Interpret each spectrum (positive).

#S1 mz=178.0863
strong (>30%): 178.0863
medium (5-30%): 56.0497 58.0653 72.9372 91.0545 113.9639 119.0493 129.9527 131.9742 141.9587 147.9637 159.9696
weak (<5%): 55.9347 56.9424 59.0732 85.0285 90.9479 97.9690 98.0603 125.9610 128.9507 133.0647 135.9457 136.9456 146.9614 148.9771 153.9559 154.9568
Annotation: Tentative composition C10H12NO2+. This spectrum alone may not be enough to confirm it. RT = 1.6 min

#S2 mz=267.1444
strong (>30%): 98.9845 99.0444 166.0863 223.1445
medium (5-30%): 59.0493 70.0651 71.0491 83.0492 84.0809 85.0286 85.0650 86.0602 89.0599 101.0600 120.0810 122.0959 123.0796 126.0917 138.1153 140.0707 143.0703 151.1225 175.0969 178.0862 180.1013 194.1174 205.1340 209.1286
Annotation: Fragments with one fitting formula: 151.1225 C9H15N2+, 126.0917 C7H12NO+, 122.0959 C8H12N+, 120.0810 C8H10N+, 101.0600 C5H9O2+, 89.0599 C4H9O2+, 86.0602 C4H8NO+, 84.0809 C5H10N+, 70.0651 C4H8N+, 59.0493 C3H7O+. Commonly read as 84.0809 (lysine or pipecolate immonium), though other structures fit. No formula scored well. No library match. RT = 2.3 min

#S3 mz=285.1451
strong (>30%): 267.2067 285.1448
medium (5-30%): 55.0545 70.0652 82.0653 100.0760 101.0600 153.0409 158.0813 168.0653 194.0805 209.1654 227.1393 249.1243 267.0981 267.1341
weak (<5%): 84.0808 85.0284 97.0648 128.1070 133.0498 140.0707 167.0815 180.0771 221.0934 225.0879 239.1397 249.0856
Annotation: Tentative composition C13H21N2O5+. (p = 0.54). RT = 2.4 min.
Peaks: 55.0545 C4H7+; 70.0652 C4H8N+; 82.0653 C5H8N+; 84.0808 C5H10N+; 85.0284 C4H5O2+; 97.0648 C6H9O+ (loss of C7H12N2O4); 100.0760 C5H10NO+ (loss of C8H11NO4); 101.0600 C5H9O2+ (loss of C8H12N2O3); 128.1070 C7H14NO+ (loss of C6H7NO4); 133.0498 C5H9O4+ (loss of C8H12N2O); 140.0707 C7H10NO2+ (loss of C6H11NO3); 158.0813 C7H12NO3+ (loss of C6H9NO2); 167.0815 C8H11N2O2+ (loss of C5H10O3); 168.0653 C8H10NO3+ (loss of C5H11NO2); 180.0771 C10H12O3+•; 194.0805 C10H12NO3+ (loss of C3H9NO2); 221.0934 C11H13N2O3+ (loss of C2H8O2); 225.0879 C10H13N2O4+ (loss of C3H8O); 227.1393 C11H19N2O3+ (loss of C2H2O2); 239.1397 C12H19N2O3+ (loss of CH2O2); 249.1243 C13H17N2O3+ (loss of 2 H2O); 267.1341 C13H19N2O4+ (loss of H2O); 285.1448 C13H21N2O5+ (precursor)

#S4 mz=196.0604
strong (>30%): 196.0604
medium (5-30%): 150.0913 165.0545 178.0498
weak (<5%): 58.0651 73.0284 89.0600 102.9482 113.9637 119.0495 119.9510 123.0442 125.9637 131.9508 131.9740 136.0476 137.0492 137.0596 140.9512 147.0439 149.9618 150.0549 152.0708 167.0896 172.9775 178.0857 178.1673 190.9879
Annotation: Tentative composition C9H10NO4+. This spectrum alone may not be enough to confirm it. RT = 1.7 min

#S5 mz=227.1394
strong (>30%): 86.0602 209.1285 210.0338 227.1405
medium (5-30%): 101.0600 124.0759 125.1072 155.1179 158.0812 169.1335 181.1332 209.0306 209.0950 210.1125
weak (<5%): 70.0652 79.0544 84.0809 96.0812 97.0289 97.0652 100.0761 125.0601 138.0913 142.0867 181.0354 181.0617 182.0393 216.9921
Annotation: The ion is C11H19N2O3+. (p = 0.98). RT = 2.2 min.
Peaks: 70.0652 C4H8N+ (loss of C7H11NO3); 79.0544 C6H7+ (loss of C5H12N2O3); 84.0809 C5H10N+ (loss of C6H9NO3); 86.0602 C4H8NO+ (loss of C7H11NO2); 100.0761 C5H10NO+ (loss of C6H9NO2); 101.0600 C5H9O2+ (loss of C6H10N2O); 124.0759 C7H10NO+ (loss of C4H9NO2); 125.1072 C7H13N2+ (loss of C4H6O3); 138.0913 C8H12NO+ (loss of C3H7NO2); 155.1179 C8H15N2O+ (loss of C3H4O2); 158.0812 C7H12NO3+ (loss of C4H7N); 169.1335 C9H17N2O+ (loss of C2H2O2); 181.1332 C10H17N2O+ (loss of CH2O2); 209.1285 C11H17N2O2+ (loss of H2O); 210.1125 C11H16NO3+ (loss of NH3); 227.1405 C11H19N2O3+ (precursor)

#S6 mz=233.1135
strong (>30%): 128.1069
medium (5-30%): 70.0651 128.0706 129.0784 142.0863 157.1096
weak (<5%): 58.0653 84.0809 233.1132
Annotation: Tentative composition C9H17N2O5+. (p = 0.61). RT = 2.1 min.
Possible structures for C9H16N2O5 [M+H]+ (probability): 4-nitrooxybutyl (2S)-pyrrolidine-2-carboxylate, O=C(OCCCCO[N+](=O)[O-])C1CCCN1 (0.10); not listed (0.90)
Peaks: 70.0651 C4H8N+ (loss of C5H9NO5); 128.0706 C6H10NO2+ (loss of C3H7NO3); 128.1069 C7H14NO+ (loss of C2H3NO4); 142.0863 C7H12NO2+ (loss of C2H5NO3); 233.1132 C9H17N2O5+ (precursor)

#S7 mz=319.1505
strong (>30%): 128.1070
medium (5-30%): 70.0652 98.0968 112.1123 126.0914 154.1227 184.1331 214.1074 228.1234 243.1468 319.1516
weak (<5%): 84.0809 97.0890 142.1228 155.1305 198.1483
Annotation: Tentative composition C13H23N2O7+. (p = 0.51). RT = 2.5 min.
Peaks: 70.0652 C4H8N+; 84.0809 C5H10N+; 98.0968 C6H12N+; 112.1123 C7H14N+; 126.0914 C7H12NO+ (loss of C6H11NO6); 128.1070 C7H14NO+ (loss of C6H9NO6); 154.1227 C9H16NO+ (loss of C4H7NO6); 184.1331 C10H18NO2+ (loss of C3H5NO5); 214.1074 C10H16NO4+ (loss of C3H7NO3); 228.1234 C11H18NO4+ (loss of C2H5NO3); 319.1516 C13H23N2O7+ (precursor)

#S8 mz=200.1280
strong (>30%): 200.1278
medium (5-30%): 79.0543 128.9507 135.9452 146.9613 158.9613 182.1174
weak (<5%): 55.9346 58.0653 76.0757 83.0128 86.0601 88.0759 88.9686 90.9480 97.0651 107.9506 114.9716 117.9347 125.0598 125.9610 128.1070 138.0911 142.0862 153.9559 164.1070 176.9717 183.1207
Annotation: The ion is C10H18NO3+. This scan alone may not settle the call. RT = 2.1 min

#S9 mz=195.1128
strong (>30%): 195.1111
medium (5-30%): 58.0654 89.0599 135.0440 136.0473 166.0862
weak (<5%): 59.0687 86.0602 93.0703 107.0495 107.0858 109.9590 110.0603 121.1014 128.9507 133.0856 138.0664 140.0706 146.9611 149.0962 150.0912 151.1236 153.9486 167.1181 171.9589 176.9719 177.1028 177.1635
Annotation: Neutral losses: CO to 167.1181. Fragments with one fitting formula: 121.1014 C9H13+, 110.0603 C6H8NO+, 107.0858 C8H11+, 89.0599 C4H9O2+, 86.0602 C4H8NO+, 58.0654 C3H8N+. Commonly read as 89.0599 (polyethylene glycol unit), though other structures fit. No formula scored well. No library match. RT = 1.8 min

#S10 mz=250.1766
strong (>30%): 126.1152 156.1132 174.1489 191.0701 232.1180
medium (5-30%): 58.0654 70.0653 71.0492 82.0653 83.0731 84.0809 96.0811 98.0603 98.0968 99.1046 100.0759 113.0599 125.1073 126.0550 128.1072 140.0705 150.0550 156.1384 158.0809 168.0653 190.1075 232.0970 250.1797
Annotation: Fragments with one fitting formula: 98.0968 C6H12N+, 98.0603 C5H8NO+, 96.0811 C6H10N+, 84.0809 C5H10N+, 82.0653 C5H8N+, 70.0653 C4H8N+, 58.0654 C3H8N+. No formula scored well. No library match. RT = 2.3 min

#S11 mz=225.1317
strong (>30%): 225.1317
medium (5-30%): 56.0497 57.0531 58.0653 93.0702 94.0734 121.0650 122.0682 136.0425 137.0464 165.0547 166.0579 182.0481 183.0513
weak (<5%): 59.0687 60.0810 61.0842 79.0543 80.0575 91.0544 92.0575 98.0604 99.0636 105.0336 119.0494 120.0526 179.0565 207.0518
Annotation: The ion is C12H18NO3+. What was isolated is the M+1 isotope of that ion. RT = 1.5 min

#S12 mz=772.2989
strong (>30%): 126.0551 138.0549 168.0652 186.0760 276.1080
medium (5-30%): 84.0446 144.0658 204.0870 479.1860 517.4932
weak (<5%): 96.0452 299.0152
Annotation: C30H50N3O20+; most likely C30H49N3O20 as [M+H]+. No structure assigned. Class: Organooxygen compounds. (p = 0.85). RT = 2.4 min.
Possible structures for C30H49N3O20 [M+H]+ (probability): CC(=O)NC1C(OC2C(CO)OC(O)C(NC(C)=O)C2OC(C)C(=O)O)OC(CO)C(OC2OC(CO)C(O)C(OC(C)C(=O)O)C2NC(C)=O)C1O (0.47); CC(=O)NC1C(OC2C(CO)OC(OC3C(CO)OC(O)C(NC(C)=O)C3OC(C)C(=O)O)C(NC(C)=O)C2OC(C)C(=O)O)OC(CO)C(O)C1O (in silico) (0.04); not listed (0.49)
Peaks: 84.0446 C4H6NO+; 96.0452 C5H6NO+; 126.0551 C6H8NO2+; 138.0549 C7H8NO2+; 144.0658 C6H10NO3+; 168.0652 C8H10NO3+; 186.0760 C8H12NO4+; 204.0870 C8H14NO5+; 276.1080 C11H18NO7+; 299.0152 C10H7N2O9+; 479.1860 C19H31N2O12+

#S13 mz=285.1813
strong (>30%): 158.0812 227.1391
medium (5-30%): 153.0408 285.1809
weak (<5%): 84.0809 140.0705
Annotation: C14H25N2O4+; most likely C14H24N2O4 as [M+H]+. No structure assigned. (p = 0.85). RT = 2.2 min.
Possible structures for C14H24N2O4 [M+H]+ (probability): CC(=O)CC1CCCN1CCCNC(=O)CCC(=O)O (in silico) (0.16); not listed (0.84)
Peaks: 140.0705 C7H10NO2+ (loss of C7H15NO2); 158.0812 C7H12NO3+ (loss of C7H13NO); 227.1391 C11H19N2O3+ (loss of C3H6O); 285.1809 C14H25N2O4+ (precursor)

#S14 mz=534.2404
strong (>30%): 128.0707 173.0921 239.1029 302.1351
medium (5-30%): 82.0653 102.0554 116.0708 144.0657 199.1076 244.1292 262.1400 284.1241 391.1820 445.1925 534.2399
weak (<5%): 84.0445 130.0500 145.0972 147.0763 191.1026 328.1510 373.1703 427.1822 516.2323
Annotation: Fragments with one fitting formula: 173.0921 C7H13N2O3+, 144.0657 C6H10NO3+, 116.0708 C5H10NO2+, 102.0554 C4H8NO2+, 82.0653 C5H8N+. No formula scored well. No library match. RT = 2.2 min

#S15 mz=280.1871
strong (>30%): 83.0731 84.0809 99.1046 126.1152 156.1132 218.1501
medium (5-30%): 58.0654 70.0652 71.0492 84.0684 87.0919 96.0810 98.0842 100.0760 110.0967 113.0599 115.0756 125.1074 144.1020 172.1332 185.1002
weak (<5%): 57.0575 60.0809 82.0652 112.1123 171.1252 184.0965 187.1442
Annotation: Fragments with one fitting formula: 110.0967 C7H12N+, 100.0760 C5H10NO+, 96.0810 C6H10N+, 87.0919 C4H11N2+, 84.0809 C5H10N+, 70.0652 C4H8N+, 58.0654 C3H8N+. Commonly read as 84.0809 (lysine or pipecolate immonium), 70.0652 (proline immonium), though other structures fit. No formula scored well. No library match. RT = 2.2 min

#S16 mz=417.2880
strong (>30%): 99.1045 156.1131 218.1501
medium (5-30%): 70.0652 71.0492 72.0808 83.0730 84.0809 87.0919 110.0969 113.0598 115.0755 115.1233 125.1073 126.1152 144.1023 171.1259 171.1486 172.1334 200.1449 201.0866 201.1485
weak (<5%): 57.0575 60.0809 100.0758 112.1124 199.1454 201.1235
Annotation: Fragments with one fitting formula: 144.1023 C7H14NO2+, 125.1073 C7H13N2+, 115.1233 C6H15N2+, 110.0969 C7H12N+, 87.0919 C4H11N2+, 84.0809 C5H10N+, 72.0808 C4H10N+, 70.0652 C4H8N+. Commonly read as 84.0809 (lysine or pipecolate immonium), 70.0652 (proline immonium), though other structures fit. No formula scored well. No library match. RT = 2.5 min

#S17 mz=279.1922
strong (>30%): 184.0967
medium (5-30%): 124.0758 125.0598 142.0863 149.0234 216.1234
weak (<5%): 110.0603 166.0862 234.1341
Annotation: Candidate ion formulas, none certain: C12H27N2O5+, score 0.67. Under C12H27N2O5+: assigned ions: 216.1234 C10H18NO4+, 184.0967 C9H14NO3+, 142.0863 C7H12NO2+, 125.0598 C7H9O2+, 124.0758 C7H10NO+. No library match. RT = 2.2 min

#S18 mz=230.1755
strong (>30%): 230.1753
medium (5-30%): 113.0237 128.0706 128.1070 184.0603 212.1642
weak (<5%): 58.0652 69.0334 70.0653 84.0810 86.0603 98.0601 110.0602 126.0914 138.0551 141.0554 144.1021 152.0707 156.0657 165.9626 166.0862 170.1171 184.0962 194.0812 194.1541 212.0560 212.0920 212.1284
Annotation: C12H24NO3+; most likely C12H23NO3 as [M+H]+. No structure assigned. (p = 0.84). RT = 2.4 min.
Peaks: 58.0652 C3H8N+ (loss of C9H16O3); 69.0334 C4H5O+ (loss of C8H19NO2); 70.0653 C4H8N+ (loss of C8H16O3); 84.0810 C5H10N+ (loss of C7H14O3); 86.0603 C4H8NO+ (loss of C8H16O2); 98.0601 C5H8NO+ (loss of C7H16O2); 110.0602 C6H8NO+ (loss of C6H16O2); 113.0237 C5H5O3+ (loss of C7H19N); 126.0914 C7H12NO+ (loss of C5H12O2); 128.0706 C6H10NO2+ (loss of C6H14O); 128.1070 C7H14NO+ (loss of C5H10O2); 144.1021 C7H14NO2+ (loss of C5H10O); 170.1171 C9H16NO2+ (loss of C3H8O); 194.1541 C12H20NO+ (loss of 2 H2O); 212.1642 C12H22NO2+ (loss of H2O); 230.1753 C12H24NO3+ (precursor)

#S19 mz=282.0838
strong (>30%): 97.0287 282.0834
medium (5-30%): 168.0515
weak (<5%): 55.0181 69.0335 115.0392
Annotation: C10H12N5O5+; most likely C10H11N5O5 as [M+H]+. No structure assigned. (p = 0.89). RT = 2.2 min.
Possible structures (probability): Nc1nc2c(nc3n2C2OC(CO3)C(O)C2O)c(=O)[nH]1 as [M+H]+ (0.17); 8-hydroxyguanosine, Nc1nc2c([nH]c(=O)n2C2OC(CO)C(O)C2O)c(=O)[nH]1 as [M+H-H2O]+ (0.14); not listed (0.69)
Peaks: 97.0287 C5H5O2+ (loss of C5H7N5O3); 115.0392 C5H7O3+ (loss of C5H5N5O2); 168.0515 C5H6N5O2+ (loss of C5H6O3); 282.0834 C10H12N5O5+ (precursor)

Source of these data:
Source given for the study: Cyanobacteria
Mass spectrometer: Q Exactive
Study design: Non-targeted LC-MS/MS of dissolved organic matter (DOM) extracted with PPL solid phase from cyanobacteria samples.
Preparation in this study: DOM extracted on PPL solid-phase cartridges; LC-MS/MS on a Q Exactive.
Material: dissolved organic matter PPL extract
Extract: PPL solid phase extraction
Dataset: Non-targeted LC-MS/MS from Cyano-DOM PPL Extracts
